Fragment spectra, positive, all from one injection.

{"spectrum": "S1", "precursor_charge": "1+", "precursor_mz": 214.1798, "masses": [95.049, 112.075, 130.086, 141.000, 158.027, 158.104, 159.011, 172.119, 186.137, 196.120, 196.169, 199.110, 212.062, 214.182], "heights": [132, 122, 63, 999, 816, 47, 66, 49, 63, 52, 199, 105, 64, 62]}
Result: Ion formula C12H24NO2+; adduct and structure open. This scan alone may not settle the call. tR 7.7 min.

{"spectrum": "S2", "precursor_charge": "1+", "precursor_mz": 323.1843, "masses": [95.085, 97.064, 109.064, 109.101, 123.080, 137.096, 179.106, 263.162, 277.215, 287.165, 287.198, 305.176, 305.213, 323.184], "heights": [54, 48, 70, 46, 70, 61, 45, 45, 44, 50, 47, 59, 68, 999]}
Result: Ion formula probably C18H27O5+. tR 7.7 min.
Annotated peaks: 95.085: C7H11+; 97.064: C6H9O+; 109.064: C7H9O+; 109.101: C8H13+; 123.080: C8H11O+; 137.096: C9H13O+; 179.106: C11H15O2+; 263.162: C16H23O3+ (C2H4O2 lost); 323.184: C18H27O5+ (precursor)

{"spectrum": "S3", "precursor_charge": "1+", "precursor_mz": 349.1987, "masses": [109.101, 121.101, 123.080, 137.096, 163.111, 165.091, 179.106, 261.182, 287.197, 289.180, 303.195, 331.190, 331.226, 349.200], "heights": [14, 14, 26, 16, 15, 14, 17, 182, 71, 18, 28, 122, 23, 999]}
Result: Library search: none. No formula scored well. By mass alone: 163.111 C11H15O+, 137.096 C9H13O+, 123.080 C8H11O+, 121.101 C9H13+, 109.101 C8H13+. tR 7.7 min.

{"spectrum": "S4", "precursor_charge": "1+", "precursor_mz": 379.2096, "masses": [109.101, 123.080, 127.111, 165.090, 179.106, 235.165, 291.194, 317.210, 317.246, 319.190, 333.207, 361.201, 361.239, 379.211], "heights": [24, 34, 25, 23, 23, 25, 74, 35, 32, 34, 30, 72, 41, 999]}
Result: Ion formula probably C21H31O6+. tR 7.9 min.
Annotated peaks: 109.101: C8H13+; 123.080: C8H11O+; 127.111: C8H15O+; 165.090: C10H13O2+; 179.106: C11H15O2+; 291.194: C18H27O3+ (C3H4O3 lost); 317.210: C20H29O3+ (CH2O3 lost); 319.190: C19H27O4+ (C2H4O2 lost); 361.201: C21H29O5+ (H2O lost); 379.211: C21H31O6+ (precursor)

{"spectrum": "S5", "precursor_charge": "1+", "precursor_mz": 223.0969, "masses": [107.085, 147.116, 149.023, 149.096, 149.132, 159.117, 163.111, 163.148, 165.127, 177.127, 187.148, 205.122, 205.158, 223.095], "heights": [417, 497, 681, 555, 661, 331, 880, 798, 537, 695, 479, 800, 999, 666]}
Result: Likely formula C12H14O4 ([M+H]+, ion C12H15O4+). tR 7.9 min.

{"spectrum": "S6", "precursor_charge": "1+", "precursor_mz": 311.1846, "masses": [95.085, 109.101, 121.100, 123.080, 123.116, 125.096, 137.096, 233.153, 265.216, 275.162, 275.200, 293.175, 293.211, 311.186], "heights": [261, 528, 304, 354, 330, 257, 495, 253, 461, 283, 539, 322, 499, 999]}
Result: Ion formula probably C17H27O5+. tR 8.0 min.
Annotated peaks: 95.085: C7H11+; 109.101: C8H13+; 121.100: C9H13+; 123.080: C8H11O+; 123.116: C9H15+; 125.096: C8H13O+; 137.096: C9H13O+; 233.153: C15H21O2+ (C2H6O3 lost); 275.162: C17H23O3+ (2 H2O lost); 293.175: C17H25O4+ (H2O lost); 311.186: C17H27O5+ (precursor)

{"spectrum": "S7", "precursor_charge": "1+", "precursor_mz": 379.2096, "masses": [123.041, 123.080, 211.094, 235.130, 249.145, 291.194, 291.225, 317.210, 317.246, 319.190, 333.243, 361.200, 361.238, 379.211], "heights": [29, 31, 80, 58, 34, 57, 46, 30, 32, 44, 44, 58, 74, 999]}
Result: Ion formula probably C21H31O6+. tR 8.0 min.
Annotated peaks: 123.080: C8H11O+; 291.194: C18H27O3+ (C3H4O3 lost); 317.210: C20H29O3+ (CH2O3 lost); 319.190: C19H27O4+ (C2H4O2 lost); 361.200: C21H29O5+ (H2O lost); 379.211: C21H31O6+ (precursor)

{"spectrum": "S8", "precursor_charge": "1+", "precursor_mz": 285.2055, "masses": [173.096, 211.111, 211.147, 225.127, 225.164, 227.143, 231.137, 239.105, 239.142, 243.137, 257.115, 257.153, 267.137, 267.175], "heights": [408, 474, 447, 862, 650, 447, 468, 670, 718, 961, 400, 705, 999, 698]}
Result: Ion formula probably C16H29O4+. This ion alone may not settle the call. tR 8.2 min.

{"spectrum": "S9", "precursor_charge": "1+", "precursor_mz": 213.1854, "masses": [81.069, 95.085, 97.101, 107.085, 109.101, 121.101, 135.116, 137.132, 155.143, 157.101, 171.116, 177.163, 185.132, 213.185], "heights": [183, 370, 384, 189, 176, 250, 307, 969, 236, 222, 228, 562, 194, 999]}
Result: Likely formula C13H24O2 ([M+H]+, ion C13H25O2+). tR 8.3 min.
Annotated peaks: 81.069: C6H9+; 95.085: C7H11+; 97.101: C7H13+; 107.085: C8H11+; 109.101: C8H13+; 135.116: C10H15+ (C3H10O2 lost); 137.132: C10H17+ (C3H8O2 lost); 155.143: C10H19O+ (C3H6O lost); 177.163: C13H21+ (2 H2O lost); 213.185: C13H25O2+ (precursor)

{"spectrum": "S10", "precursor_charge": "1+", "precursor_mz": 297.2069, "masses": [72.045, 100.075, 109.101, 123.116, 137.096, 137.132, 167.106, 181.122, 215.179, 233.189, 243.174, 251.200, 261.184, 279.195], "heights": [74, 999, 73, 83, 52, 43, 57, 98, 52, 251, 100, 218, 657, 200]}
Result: Ion formula probably C17H29O4+. This ion alone may not settle the call. tR 8.3 min.
Annotated peaks: 109.101: C8H13+; 123.116: C9H15+; 137.096: C9H13O+; 137.132: C10H17+; 167.106: C10H15O2+; 181.122: C11H17O2+; 215.179: C16H23+ (CH6O4 lost); 233.189: C16H25O+ (CH2O2 + H2O lost); 243.174: C17H23O+ (3 H2O lost); 251.200: C16H27O2+ (CH2O2 lost); 261.184: C17H25O2+ (2 H2O lost); 279.195: C17H27O3+ (H2O lost)

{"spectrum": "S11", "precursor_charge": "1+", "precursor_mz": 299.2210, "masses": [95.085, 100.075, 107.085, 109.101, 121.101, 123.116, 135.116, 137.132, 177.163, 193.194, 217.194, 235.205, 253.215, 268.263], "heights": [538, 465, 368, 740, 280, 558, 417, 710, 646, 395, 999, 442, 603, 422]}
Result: Likely formula C17H30O4 ([M+H]+, ion C17H31O4+). tR 8.3 min.
Annotated peaks: 95.085: C7H11+; 107.085: C8H11+; 109.101: C8H13+; 121.101: C9H13+; 123.116: C9H15+; 135.116: C10H15+; 137.132: C10H17+; 177.163: C13H21+; 193.194: C14H25+; 217.194: C16H25+ (CH6O4 lost); 235.205: C16H27O+ (CH2O2 + H2O lost); 253.215: C16H29O2+ (CH2O2 lost)

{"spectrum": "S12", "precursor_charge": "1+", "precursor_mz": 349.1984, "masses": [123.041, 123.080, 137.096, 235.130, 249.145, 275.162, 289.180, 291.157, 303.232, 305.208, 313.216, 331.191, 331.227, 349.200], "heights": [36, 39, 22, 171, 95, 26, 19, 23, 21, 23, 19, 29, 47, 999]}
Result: Ion formula probably C20H29O5+. tR 8.4 min.

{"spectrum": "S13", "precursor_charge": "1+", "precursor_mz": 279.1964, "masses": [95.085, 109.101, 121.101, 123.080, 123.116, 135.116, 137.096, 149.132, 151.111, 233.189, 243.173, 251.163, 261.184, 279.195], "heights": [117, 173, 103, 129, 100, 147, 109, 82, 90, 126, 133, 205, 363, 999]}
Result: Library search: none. No formula scored well. By mass alone: 151.111 C10H15O+, 149.132 C11H17+, 137.096 C9H13O+, 135.116 C10H15+, 123.116 C9H15+, 123.080 C8H11O+, 121.101 C9H13+, 109.101 C8H13+, 95.085 C7H11+. tR 8.4 min.

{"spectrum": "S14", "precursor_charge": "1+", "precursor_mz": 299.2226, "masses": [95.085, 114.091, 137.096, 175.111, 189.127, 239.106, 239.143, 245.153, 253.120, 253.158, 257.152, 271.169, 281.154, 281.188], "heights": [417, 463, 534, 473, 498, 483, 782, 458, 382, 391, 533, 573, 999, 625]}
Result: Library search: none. No formula scored well. By mass alone: 137.096 C9H13O+, 95.085 C7H11+. tR 8.6 min.

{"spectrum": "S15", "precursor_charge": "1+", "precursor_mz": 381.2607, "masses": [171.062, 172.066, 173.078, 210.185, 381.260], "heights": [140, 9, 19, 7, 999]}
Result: Ion formula probably C20H38NaO5+. tR 8.7 min.
Annotated peaks: 171.062: C6H12NaO4+; 173.078: C6H14NaO4+; 381.260: C20H38NaO5+ (precursor)

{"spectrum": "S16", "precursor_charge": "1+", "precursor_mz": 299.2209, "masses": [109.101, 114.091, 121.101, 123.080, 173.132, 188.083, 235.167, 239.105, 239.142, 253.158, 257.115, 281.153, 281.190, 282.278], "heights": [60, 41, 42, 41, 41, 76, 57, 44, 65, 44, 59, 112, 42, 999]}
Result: Ion formula C17H31O4+; adduct and structure open. This ion alone may not settle the call. tR 8.8 min.

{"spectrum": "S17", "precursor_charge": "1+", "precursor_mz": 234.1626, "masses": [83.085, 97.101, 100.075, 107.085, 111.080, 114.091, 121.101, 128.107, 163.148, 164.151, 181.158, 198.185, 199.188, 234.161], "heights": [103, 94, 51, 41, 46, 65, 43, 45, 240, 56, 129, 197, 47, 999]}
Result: Ion formula probably C12H25ClNO+. tR 8.8 min.
Annotated peaks: 83.085: C6H11+; 97.101: C7H13+; 100.075: C5H10NO+; 107.085: C8H11+; 111.080: C7H11O+; 114.091: C6H12NO+; 121.101: C9H13+; 128.107: C7H14NO+; 198.185: C12H24NO+ (HCl lost); 234.161: C12H25ClNO+ (precursor)

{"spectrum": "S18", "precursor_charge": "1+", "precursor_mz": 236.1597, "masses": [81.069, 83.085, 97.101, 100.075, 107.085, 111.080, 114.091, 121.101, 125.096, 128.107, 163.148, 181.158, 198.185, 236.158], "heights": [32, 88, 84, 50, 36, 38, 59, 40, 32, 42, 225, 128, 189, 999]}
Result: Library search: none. No formula scored well. By mass alone: 163.148 C12H19+, 128.107 C7H14NO+, 125.096 C8H13O+, 114.091 C6H12NO+, 111.080 C7H11O+, 100.075 C5H10NO+, 97.101 C7H13+, 83.085 C6H11+, 81.069 C6H9+. tR 8.8 min.

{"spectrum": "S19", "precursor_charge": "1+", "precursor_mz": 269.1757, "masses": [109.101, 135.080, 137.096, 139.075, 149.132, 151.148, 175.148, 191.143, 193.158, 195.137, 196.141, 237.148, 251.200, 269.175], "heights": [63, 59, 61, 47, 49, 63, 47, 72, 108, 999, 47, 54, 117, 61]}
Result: Likely formula C15H24O4 ([M+H]+, ion C15H25O4+). tR 8.8 min.
Annotated peaks: 109.101: C8H13+; 135.080: C9H11O+; 137.096: C9H13O+; 139.075: C8H11O2+; 149.132: C11H17+; 151.148: C11H19+; 175.148: C13H19+ (C2H6O4 lost); 191.143: C13H19O+ (C2H6O3 lost); 193.158: C13H21O+ (C2H4O3 lost); 195.137: C12H19O2+ (C3H6O2 lost); 237.148: C14H21O3+ (CH4O lost); 269.175: C15H25O4+ (precursor)

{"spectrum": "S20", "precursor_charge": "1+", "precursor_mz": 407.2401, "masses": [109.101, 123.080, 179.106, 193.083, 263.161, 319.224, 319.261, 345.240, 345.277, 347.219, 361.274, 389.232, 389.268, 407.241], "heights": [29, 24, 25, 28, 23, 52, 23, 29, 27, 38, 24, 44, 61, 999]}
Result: Likely formula C21H36O6 ([M+Na]+, ion C21H36NaO6+). tR 8.9 min.
Annotated peaks: 109.101: C8H13+; 123.080: C8H11O+; 179.106: C11H15O2+; 193.083: C9H14NaO3+; 263.161: C14H24NaO3+; 319.224: C18H32NaO3+ (C3H4O3 lost); 345.240: C20H34NaO3+ (CH2O3 lost); 347.219: C19H32NaO4+ (C2H4O2 lost); 407.241: C21H36NaO6+ (precursor)

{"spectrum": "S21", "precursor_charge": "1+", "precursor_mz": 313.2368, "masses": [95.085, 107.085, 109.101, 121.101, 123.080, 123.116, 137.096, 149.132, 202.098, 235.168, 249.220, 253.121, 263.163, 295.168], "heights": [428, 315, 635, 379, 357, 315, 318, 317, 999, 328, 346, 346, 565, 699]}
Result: Ion formula probably C18H33O4+. tR 8.9 min.
Annotated peaks: 95.085: C7H11+; 107.085: C8H11+; 109.101: C8H13+; 121.101: C9H13+; 123.080: C8H11O+; 123.116: C9H15+; 137.096: C9H13O+; 149.132: C11H17+; 235.168: C15H23O2+ (C3H10O2 lost); 249.220: C17H29O+ (CH2O2 + H2O lost)

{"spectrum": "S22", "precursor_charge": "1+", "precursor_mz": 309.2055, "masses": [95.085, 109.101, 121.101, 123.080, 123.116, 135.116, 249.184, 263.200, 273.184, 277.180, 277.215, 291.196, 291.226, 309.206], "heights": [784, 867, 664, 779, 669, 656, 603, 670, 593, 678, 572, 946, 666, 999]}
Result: Ion formula C18H29O4+; adduct and structure open. tR 8.9 min.
Annotated peaks: 95.085: C7H11+; 109.101: C8H13+; 121.101: C9H13+; 123.080: C8H11O+; 123.116: C9H15+; 135.116: C10H15+; 249.184: C16H25O2+ (C2H4O2 lost); 263.200: C17H27O2+ (CH2O2 lost); 273.184: C18H25O2+ (2 H2O lost); 277.180: C17H25O3+ (CH4O lost); 309.206: C18H29O4+ (precursor)

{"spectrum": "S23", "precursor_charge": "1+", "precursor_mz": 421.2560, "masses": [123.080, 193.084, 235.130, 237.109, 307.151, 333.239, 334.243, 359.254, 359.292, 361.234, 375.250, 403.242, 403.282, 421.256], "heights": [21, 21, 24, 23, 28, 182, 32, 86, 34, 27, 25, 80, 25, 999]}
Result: Likely formula C22H38O6 ([M+Na]+, ion C22H38NaO6+). This scan alone may not settle the call. tR 8.9 min.
Annotated peaks: 123.080: C8H11O+; 193.084: C9H14NaO3+; 235.130: C12H20NaO3+; 237.109: C11H18NaO4+; 307.151: C15H24NaO5+; 333.239: C19H34NaO3+ (C3H4O3 lost); 359.254: C21H36NaO3+ (CH2O3 lost); 361.234: C20H34NaO4+ (C2H4O2 lost); 375.250: C21H36NaO4+ (CH2O2 lost); 403.242: C22H36NaO5+ (H2O lost); 421.256: C22H38NaO6+ (precursor)

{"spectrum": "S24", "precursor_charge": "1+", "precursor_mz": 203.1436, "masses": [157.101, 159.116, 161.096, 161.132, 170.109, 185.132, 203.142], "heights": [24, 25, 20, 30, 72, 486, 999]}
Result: Likely formula C14H18O ([M+H]+, ion C14H19O+). tR 9.1 min.
Annotated peaks: 157.101: C12H13+ (C2H6O lost); 159.116: C12H15+ (C2H4O lost); 161.096: C11H13O+ (C3H6 lost); 161.132: C12H17+ (C2H2O lost); 170.109: C13H14+•; 185.132: C14H17+ (H2O lost); 203.142: C14H19O+ (precursor)

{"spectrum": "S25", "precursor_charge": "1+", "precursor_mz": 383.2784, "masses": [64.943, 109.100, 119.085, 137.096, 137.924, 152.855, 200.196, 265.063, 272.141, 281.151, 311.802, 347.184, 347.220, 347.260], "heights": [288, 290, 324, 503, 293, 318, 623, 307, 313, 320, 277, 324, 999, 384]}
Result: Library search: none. No formula scored well. By mass alone: 137.096 C9H13O+, 119.085 C9H11+, 109.100 C8H13+. tR 9.2 min.

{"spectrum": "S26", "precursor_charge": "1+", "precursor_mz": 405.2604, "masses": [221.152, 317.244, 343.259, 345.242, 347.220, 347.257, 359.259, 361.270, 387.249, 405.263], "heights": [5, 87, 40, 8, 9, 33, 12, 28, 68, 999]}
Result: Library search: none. Ranked ion formulas (unconfirmed): C22H38NaO5+ 0.67. If right, neutral C22H38O5, [M+Na]+. Under C22H38NaO5+: fragment formulas: 387.249 C22H36NaO4+, 361.270 C21H38NaO3+, 347.257 C22H35O3+, 345.242 C22H33O3+, 343.259 C21H36NaO2+, 317.244 C19H34NaO2+, 221.152 C14H21O2+. Losses from the precursor: H2O to 387.249, CO2 to 361.270. tR 9.3 min.

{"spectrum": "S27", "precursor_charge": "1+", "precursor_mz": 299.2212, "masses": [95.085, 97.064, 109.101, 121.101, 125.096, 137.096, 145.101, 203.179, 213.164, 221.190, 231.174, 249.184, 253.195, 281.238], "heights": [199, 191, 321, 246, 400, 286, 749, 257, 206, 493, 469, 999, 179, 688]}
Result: Likely formula C17H30O4 ([M+H]+, ion C17H31O4+). tR 9.4 min.
Annotated peaks: 95.085: C7H11+; 97.064: C6H9O+; 109.101: C8H13+; 121.101: C9H13+; 125.096: C8H13O+; 137.096: C9H13O+; 145.101: C11H13+; 203.179: C15H23+ (C2H8O4 lost); 213.164: C16H21+ (CH10O4 lost); 221.190: C15H25O+ (C2H6O3 lost); 231.174: C16H23O+ (CH8O3 lost); 249.184: C16H25O2+ (CH6O2 lost)

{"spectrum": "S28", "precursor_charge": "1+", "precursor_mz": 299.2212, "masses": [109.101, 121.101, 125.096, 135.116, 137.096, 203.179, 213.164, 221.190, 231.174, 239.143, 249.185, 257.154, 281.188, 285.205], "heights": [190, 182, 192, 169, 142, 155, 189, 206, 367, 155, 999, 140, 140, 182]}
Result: Likely formula C17H30O4 ([M+H]+, ion C17H31O4+). tR 9.4 min.
Annotated peaks: 109.101: C8H13+; 121.101: C9H13+; 125.096: C8H13O+; 135.116: C10H15+; 137.096: C9H13O+; 203.179: C15H23+ (C2H8O4 lost); 213.164: C16H21+ (CH10O4 lost); 221.190: C15H25O+ (C2H6O3 lost); 231.174: C16H23O+ (CH8O3 lost); 249.185: C16H25O2+ (CH6O2 lost); 285.205: C16H29O4+ (CH2 lost)

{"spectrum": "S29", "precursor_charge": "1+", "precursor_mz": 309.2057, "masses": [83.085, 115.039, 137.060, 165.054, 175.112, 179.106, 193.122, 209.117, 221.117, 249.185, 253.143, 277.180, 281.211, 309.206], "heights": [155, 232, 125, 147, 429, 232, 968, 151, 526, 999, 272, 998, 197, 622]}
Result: Likely formula C18H28O4 ([M+H]+, ion C18H29O4+). tR 9.4 min.
Annotated peaks: 83.085: C6H11+; 115.039: C5H7O3+; 137.060: C8H9O2+; 165.054: C9H9O3+; 175.112: C12H15O+; 179.106: C11H15O2+; 193.122: C12H17O2+; 209.117: C12H17O3+; 221.117: C13H17O3+ (C5H12O lost); 249.185: C16H25O2+ (C2H4O2 lost); 253.143: C14H21O4+ (C4H8 lost); 277.180: C17H25O3+ (CH4O lost); 281.211: C17H29O3+ (CO lost); 309.206: C18H29O4+ (precursor)

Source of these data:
Source given for the study: environmental samples
Mass spectrometer: Q Exactive
Study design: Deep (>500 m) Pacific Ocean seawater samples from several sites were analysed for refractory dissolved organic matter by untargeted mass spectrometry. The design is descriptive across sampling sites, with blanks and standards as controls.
This injection: setting: GOSHIP cruise, Pacific, deep water (>500 m); material: deep seawater dissolved organic matter
Data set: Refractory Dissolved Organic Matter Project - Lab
Tags: dissolved organic matter
Accession: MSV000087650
